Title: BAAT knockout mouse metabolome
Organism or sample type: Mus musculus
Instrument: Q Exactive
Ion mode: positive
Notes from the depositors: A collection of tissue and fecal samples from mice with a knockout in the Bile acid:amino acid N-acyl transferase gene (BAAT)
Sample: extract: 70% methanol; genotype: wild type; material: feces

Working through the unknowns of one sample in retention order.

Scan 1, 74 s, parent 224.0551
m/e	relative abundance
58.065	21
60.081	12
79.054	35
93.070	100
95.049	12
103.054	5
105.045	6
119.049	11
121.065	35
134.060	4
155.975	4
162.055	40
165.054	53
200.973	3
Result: Ion formula probably C10H10NO5+. This ion alone may not settle the call.
Peak assignments: m/z 79.054 C6H7+ | m/z 93.070 C7H9+ | m/z 95.049 C6H7O+ | m/z 103.054 C8H7+ | m/z 119.049 C8H7O+ | m/z 121.065 C8H9O+ | m/z 162.055 C9H8NO2+ loss of CH2O3 | m/z 165.054 C9H9O3+ loss of CHNO2

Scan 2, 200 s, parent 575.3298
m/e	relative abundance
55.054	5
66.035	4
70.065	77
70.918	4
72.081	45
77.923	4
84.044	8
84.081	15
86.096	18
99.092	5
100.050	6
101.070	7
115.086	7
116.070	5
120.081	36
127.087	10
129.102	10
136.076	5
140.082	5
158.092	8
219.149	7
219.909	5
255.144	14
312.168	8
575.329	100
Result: Ion C27H43N8O6+, likely [M+H]+ of C27H42N8O6; structure open.
Peak assignments: m/z 55.054 C4H7+ | m/z 70.065 C4H8N+ | m/z 72.081 C4H10N+ | m/z 84.044 C4H6NO+ | m/z 84.081 C5H10N+ | m/z 86.096 C5H12N+ | m/z 99.092 C5H11N2+ | m/z 100.050 C3H6N3O+ | m/z 101.070 C4H9N2O+ | m/z 115.086 C5H11N2O+ | m/z 116.070 C5H10NO2+ | m/z 120.081 C8H10N+ | m/z 127.087 C6H11N2O+ | m/z 129.102 C6H13N2O+ | m/z 136.076 C8H10NO+ | m/z 140.082 C6H10N3O+ | m/z 158.092 C6H12N3O2+ | m/z 219.149 C13H19N2O+ | m/z 255.144 C9H17N7O2+• | m/z 575.329 precursor

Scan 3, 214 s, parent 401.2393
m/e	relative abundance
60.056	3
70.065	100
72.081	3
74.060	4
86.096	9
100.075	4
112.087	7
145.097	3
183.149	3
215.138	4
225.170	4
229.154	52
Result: Ion C18H33N4O6+, likely [M+H]+ of C18H32N4O6; structure open.
Peak assignments: m/z 70.065 C4H8N+ | m/z 86.096 C5H12N+ | m/z 112.087 C5H10N3+ | m/z 225.170 C11H21N4O+ | m/z 229.154 C11H21N2O3+

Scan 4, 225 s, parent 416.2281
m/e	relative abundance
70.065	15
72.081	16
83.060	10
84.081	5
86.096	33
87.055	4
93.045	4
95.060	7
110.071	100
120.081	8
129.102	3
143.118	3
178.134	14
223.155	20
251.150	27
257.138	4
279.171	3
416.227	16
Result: [M+H]+ of C21H29N5O4; a weak lead is CC(C)CC(NC(=O)C(N)Cc1cnc[nH]1)C(=O)NC(Cc1ccccc1)C(=O)O or something close to it. Likely class: Polypeptides.
Chance of each structure for C21H29N5O4 [M+H]+: CC(C)CC(NC(=O)C(N)Cc1cnc[nH]1)C(=O)NC(Cc1ccccc1)C(=O)O: 0.13 | CC(C)CC(N)C(=O)NC(Cc1cnc[nH]1)C(=O)NC(Cc1ccccc1)C(=O)O: 0.09 | CCC(C)C(NC(=O)C(N)Cc1cnc[nH]1)C(=O)NC(Cc1ccccc1)C(=O)O: 0.06 | other: 0.72
Peak assignments: m/z 70.065 C4H8N+ | m/z 72.081 C4H10N+ | m/z 83.060 C4H7N2+ | m/z 84.081 C5H10N+ | m/z 86.096 C5H12N+ | m/z 93.045 C5H5N2+ | m/z 95.060 C5H7N2+ | m/z 110.071 C5H8N3+ | m/z 120.081 C8H10N+ | m/z 178.134 C10H16N3+ | m/z 223.155 C11H19N4O+ | m/z 251.150 C12H19N4O2+ | m/z 416.227 precursor

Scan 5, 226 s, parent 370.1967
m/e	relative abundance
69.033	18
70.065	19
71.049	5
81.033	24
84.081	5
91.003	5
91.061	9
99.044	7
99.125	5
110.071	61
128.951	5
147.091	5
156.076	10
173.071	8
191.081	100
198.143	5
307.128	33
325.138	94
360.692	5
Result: Ion C17H28N3O6+, likely [M+H]+ of C17H27N3O6; structure open. A better scan would help confirm this.
Chance of each structure for C17H27N3O6 [M+H]+: O=C(O)CCCCCCCCC(O)C(=O)NC(Cc1cnc[nH]1)C(=O)O (in silico): 0.06 | O=C(O)CCCCCCCC(O)CC(=O)NC(Cc1cnc[nH]1)C(=O)O (in silico): 0.04 | other: 0.90
Peak assignments: m/z 69.033 C4H5O+ | m/z 70.065 C4H8N+ | m/z 71.049 C4H7O+ | m/z 81.033 C5H5O+ | m/z 84.081 C5H10N+ | m/z 91.003 C2H3O4+ | m/z 99.044 C5H7O2+ | m/z 110.071 C5H8N3+ | m/z 147.091 C9H11N2+ | m/z 156.076 C6H10N3O2+ | m/z 173.071 C10H9N2O+ | m/z 191.081 C10H11N2O2+ | m/z 307.128 C15H19N2O5+ loss of C2H9NO | m/z 325.138 C15H21N2O6+ loss of C2H7N

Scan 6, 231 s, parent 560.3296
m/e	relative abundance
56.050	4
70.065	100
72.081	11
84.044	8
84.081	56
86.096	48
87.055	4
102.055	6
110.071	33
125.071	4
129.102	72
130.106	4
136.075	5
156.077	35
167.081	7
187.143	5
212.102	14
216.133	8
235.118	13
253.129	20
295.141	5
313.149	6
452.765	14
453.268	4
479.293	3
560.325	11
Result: Low-mass fragments fit 167.081 C8H11N2O2+, 156.077 C6H10N3O2+, 129.102 C6H13N2O+, 110.071 C5H8N3+, 102.055 C4H8NO2+, 86.096 C5H12N+, 84.081 C5H10N+, 84.044 C4H6NO+, 72.081 C4H10N+, 70.065 C4H8N+.

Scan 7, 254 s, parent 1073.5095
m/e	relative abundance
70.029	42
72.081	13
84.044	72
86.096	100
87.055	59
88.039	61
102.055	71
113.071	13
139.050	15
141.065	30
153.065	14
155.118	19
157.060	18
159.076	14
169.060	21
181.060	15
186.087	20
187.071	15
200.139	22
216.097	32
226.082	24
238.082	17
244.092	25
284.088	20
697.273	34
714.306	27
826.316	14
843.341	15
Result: Low-mass fragments fit 169.060 C7H9N2O3+, 159.076 C6H11N2O3+, 157.060 C6H9N2O3+, 155.118 C8H15N2O+, 141.065 C6H9N2O2+, 139.050 C6H7N2O2+, 113.071 C5H9N2O+, 102.055 C4H8NO2+, 88.039 C3H6NO2+, 87.055 C3H7N2O+, 86.096 C5H12N+, 84.044 C4H6NO+, 72.081 C4H10N+, 70.029 C3H4NO+.

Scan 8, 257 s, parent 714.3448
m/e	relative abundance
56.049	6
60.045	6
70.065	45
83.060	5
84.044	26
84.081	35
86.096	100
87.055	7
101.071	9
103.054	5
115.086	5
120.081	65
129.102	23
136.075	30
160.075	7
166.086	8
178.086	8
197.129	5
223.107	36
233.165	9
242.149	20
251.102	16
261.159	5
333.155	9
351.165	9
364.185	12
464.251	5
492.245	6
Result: Ion C34H48N7O10+, likely [M+H]+ of C34H47N7O10; structure open. A better scan would help confirm this.
Chance of each structure for C34H47N7O10 [M+H]+: CC(C)CC(NC(=O)C(N)C(C)O)C(=O)NC(Cc1ccc(O)cc1)C(=O)NCC(=O)NC(Cc1ccccc1)C(=O)NC(CC(N)=O)C(=O)O (in silico): 0.13 | other: 0.87
Peak assignments: m/z 56.049 C3H6N+ | m/z 60.045 C2H6NO+ | m/z 70.065 C4H8N+ | m/z 83.060 C4H7N2+ | m/z 84.044 C4H6NO+ | m/z 84.081 C5H10N+ | m/z 86.096 C5H12N+ | m/z 87.055 C3H7N2O+ | m/z 101.071 C4H9N2O+ | m/z 103.054 C8H7+ | m/z 115.086 C5H11N2O+ | m/z 120.081 C8H10N+ | m/z 129.102 C6H13N2O+ | m/z 136.075 C8H10NO+ | m/z 160.075 C10H10NO+ | m/z 166.086 C9H12NO2+ | m/z 178.086 C10H12NO2+ | m/z 197.129 C10H17N2O2+ | m/z 223.107 C11H15N2O3+ | m/z 233.165 C14H21N2O+ | m/z 242.149 C11H20N3O3+ | m/z 251.102 C12H15N2O4+ | m/z 261.159 C15H21N2O2+ | m/z 333.155 C16H21N4O4+ | m/z 364.185 C18H26N3O5+ | m/z 464.251 C22H34N5O6+ | m/z 492.245 C23H34N5O7+

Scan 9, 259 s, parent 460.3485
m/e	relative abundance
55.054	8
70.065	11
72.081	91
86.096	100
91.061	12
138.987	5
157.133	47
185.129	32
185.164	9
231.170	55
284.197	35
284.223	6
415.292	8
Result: Tentative formulas, best first: C22H46N5O5+ (97% of fragment height). The first would be C22H45N5O5 as [M+H]+. Assuming C22H46N5O5+: fragment formulas: 415.292 C20H39N4O5+, 284.197 C14H26N3O3+, 231.170 C11H23N2O3+, 185.164 C10H21N2O+, 185.129 C9H17N2O2+, 157.133 C8H17N2O+, 86.096 C5H12N+, 72.081 C4H10N+, 70.065 C4H8N+, 55.054 C4H7+.

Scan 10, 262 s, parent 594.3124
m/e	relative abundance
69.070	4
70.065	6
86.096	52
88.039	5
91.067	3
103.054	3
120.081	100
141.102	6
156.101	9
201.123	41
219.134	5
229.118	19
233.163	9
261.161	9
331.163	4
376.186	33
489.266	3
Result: [M+H]+ of C28H43N5O9; a weak lead is CC(C)CC(NC(=O)C(NC(=O)C(N)CCC(=O)O)C(C)C)C(=O)NC(Cc1ccccc1)C(=O)NC(CO)C(=O)O or something close to it.
Peak assignments: m/z 69.070 C5H9+ | m/z 70.065 C4H8N+ | m/z 86.096 C5H12N+ | m/z 88.039 C3H6NO2+ | m/z 120.081 C8H10N+ | m/z 141.102 C7H13N2O+ | m/z 156.101 C8H14NO2+ | m/z 201.123 C9H17N2O3+ | m/z 219.134 C9H19N2O4+ | m/z 229.118 C10H17N2O4+ | m/z 376.186 C19H26N3O5+

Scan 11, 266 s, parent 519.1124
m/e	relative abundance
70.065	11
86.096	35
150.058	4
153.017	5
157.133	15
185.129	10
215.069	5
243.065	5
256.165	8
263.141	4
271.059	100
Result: Low-mass fragments fit 157.133 C8H17N2O+, 86.096 C5H12N+, 70.065 C4H8N+.

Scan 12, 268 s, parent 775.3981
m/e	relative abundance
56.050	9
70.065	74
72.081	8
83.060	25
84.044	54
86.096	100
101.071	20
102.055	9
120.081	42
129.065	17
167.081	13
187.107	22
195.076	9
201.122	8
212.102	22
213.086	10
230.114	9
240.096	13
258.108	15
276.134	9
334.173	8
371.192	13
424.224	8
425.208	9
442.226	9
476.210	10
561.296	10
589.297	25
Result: Ion C36H55N8O11+, likely [M+H]+ of C36H54N8O11; structure open.
Chance of each structure for C36H54N8O11 [M+H]+: CC(C)CC(NC(=O)C(CCC(=O)O)NC(=O)C(N)CCC(N)=O)C(=O)NC(C)C(=O)NC(Cc1ccccc1)C(=O)N1CCCC1C(=O)NC(C)C(=O)O (in silico): 0.11 | other: 0.89
Peak assignments: m/z 56.050 C3H6N+ | m/z 70.065 C4H8N+ | m/z 72.081 C4H10N+ | m/z 83.060 C4H7N2+ | m/z 84.044 C4H6NO+ | m/z 86.096 C5H12N+ | m/z 101.071 C4H9N2O+ | m/z 102.055 C4H8NO2+ | m/z 120.081 C8H10N+ | m/z 129.065 C5H9N2O2+ | m/z 167.081 C8H11N2O2+ | m/z 187.107 C8H15N2O3+ | m/z 195.076 C9H11N2O3+ | m/z 201.122 C9H17N2O3+ | m/z 212.102 C9H14N3O3+ | m/z 213.086 C9H13N2O4+ | m/z 230.114 C10H12N7+ | m/z 258.108 C10H16N3O5+ | m/z 276.134 C14H18N3O3+ | m/z 424.224 C25H26N7+ | m/z 442.226 C14H32N7O9+ | m/z 476.210 C17H30N7O9+ | m/z 589.297 C28H41N6O8+

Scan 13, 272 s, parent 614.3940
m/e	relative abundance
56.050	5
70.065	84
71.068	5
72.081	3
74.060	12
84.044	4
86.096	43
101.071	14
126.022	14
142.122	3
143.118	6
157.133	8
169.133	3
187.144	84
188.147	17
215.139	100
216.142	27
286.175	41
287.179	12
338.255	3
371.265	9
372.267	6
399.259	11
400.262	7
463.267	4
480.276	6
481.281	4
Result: [M+H]+ of C29H52N6O8; a weak lead is CCC(C)C(NC(=O)C(N)C(C)O)C(=O)NC(CC(C)C)C(=O)NC(C)C(=O)N1CCCC1C(=O)NC(C(=O)O)C(C)C or something close to it. The selected precursor is its M+1 isotope peak.

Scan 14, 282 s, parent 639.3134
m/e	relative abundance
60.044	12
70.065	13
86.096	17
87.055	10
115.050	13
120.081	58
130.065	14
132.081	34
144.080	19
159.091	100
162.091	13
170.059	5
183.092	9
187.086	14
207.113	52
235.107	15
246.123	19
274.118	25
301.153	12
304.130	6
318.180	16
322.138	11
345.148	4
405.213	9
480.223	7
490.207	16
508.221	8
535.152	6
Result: Ion formula probably C32H43N6O8+. This ion alone may not settle the call.
Peak assignments: m/z 60.044 C2H6NO+ | m/z 70.065 C4H8N+ | m/z 86.096 C5H12N+ | m/z 87.055 C3H7N2O+ | m/z 115.050 C4H7N2O2+ | m/z 120.081 C8H10N+ | m/z 130.065 C9H8N+ | m/z 132.081 C9H10N+ | m/z 144.080 C10H10N+ | m/z 159.091 C10H11N2+ | m/z 162.091 C10H12NO+ | m/z 170.059 C11H8NO+ | m/z 183.092 C12H11N2+ | m/z 187.086 C11H11N2O+ | m/z 207.113 C11H15N2O2+ | m/z 235.107 C12H15N2O3+ | m/z 246.123 C13H16N3O2+ | m/z 274.118 C14H16N3O3+ | m/z 318.180 C17H24N3O3+ | m/z 322.138 C13H18N6O4+• | m/z 345.148 C23H21O3+ | m/z 405.213 C20H29N4O5+ | m/z 480.223 C25H30N5O5+ | m/z 490.207 C26H28N5O5+

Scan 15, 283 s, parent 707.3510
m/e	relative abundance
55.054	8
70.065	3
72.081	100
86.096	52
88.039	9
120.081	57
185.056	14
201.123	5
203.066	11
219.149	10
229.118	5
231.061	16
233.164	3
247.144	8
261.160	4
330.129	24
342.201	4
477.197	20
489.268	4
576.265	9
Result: Low-mass fragments fit 120.081 C8H10N+, 88.039 C3H6NO2+, 86.096 C5H12N+, 72.081 C4H10N+, 55.054 C4H7+.

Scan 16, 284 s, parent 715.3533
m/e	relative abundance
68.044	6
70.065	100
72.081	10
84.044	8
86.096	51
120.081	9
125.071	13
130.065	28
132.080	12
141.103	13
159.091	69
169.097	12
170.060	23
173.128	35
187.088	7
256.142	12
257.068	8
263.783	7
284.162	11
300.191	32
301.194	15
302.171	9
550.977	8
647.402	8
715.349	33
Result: Low-mass fragments fit 173.128 C8H17N2O2+, 169.097 C8H13N2O2+, 159.091 C10H11N2+, 132.080 C9H10N+, 130.065 C9H8N+, 125.071 C6H9N2O+, 120.081 C8H10N+, 86.096 C5H12N+, 84.044 C4H6NO+, 72.081 C4H10N+, 70.065 C4H8N+.

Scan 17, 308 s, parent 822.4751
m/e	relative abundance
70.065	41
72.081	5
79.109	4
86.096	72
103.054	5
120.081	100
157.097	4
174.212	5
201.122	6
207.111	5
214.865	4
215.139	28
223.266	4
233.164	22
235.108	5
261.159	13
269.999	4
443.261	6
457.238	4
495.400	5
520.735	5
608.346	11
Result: Ion C43H64N7O9+, likely [M+H]+ of C43H63N7O9; structure open.
Peak assignments: m/z 70.065 C4H8N+ | m/z 72.081 C4H10N+ | m/z 86.096 C5H12N+ | m/z 103.054 C8H7+ | m/z 120.081 C8H10N+ | m/z 201.122 C9H17N2O3+ | m/z 215.139 C10H19N2O3+ | m/z 233.164 C14H21N2O+ | m/z 235.108 C12H15N2O3+ | m/z 261.159 C15H21N2O2+ | m/z 443.261 C19H35N6O6+ | m/z 457.238 C30H33O4+ | m/z 608.346 C35H48N2O7+•

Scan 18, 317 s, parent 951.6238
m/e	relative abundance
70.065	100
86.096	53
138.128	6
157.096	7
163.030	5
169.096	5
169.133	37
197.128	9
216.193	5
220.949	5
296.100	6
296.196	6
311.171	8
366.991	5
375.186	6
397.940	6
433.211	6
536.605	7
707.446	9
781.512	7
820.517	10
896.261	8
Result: Low-mass fragments fit 169.133 C9H17N2O+, 86.096 C5H12N+, 70.065 C4H8N+.

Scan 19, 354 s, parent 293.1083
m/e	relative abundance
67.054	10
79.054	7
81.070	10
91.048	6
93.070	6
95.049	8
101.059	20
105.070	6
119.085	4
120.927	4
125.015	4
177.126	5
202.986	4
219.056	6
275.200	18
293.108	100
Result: Low-mass fragments fit 93.070 C7H9+, 81.070 C6H9+, 79.054 C6H7+, 67.054 C5H7+.

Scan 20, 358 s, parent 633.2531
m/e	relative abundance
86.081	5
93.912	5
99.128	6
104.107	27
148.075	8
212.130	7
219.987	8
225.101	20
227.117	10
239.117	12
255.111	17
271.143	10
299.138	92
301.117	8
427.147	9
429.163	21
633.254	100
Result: Ion formula probably C33H37N4O9+. This spectrum alone may not be enough to confirm it.
Peak assignments: m/z 104.107 C5H14NO+ | m/z 148.075 C9H10NO+ | m/z 225.101 C14H13N2O+ | m/z 227.117 C14H15N2O+ | m/z 239.117 C15H15N2O+ | m/z 255.111 C15H15N2O2+ | m/z 299.138 C17H19N2O3+ | m/z 301.117 C16H17N2O4+ | m/z 633.254 precursor

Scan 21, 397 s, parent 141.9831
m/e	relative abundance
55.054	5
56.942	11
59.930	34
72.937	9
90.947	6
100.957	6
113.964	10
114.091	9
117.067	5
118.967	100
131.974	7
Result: Reads as inorganic or metal-containing ion.
